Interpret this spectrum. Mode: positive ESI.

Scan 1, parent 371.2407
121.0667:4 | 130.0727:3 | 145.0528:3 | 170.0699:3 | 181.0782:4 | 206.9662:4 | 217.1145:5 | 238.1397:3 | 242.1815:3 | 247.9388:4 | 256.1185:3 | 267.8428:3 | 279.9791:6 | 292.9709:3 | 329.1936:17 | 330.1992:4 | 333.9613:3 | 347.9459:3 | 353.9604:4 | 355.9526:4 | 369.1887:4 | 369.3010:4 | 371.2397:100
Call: Tentative composition C18H36NaO6+. This scan alone may not settle the call. It comes off at 5.2 min.

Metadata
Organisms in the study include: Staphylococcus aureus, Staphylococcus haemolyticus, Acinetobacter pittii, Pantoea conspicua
MS platform: maXis
Material: bacterial isolate extract
Method: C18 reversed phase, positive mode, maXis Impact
Extract: 50% methanol
Dataset: Metabolome vs Metagenome Project
Keywords: Bacteria, ISS
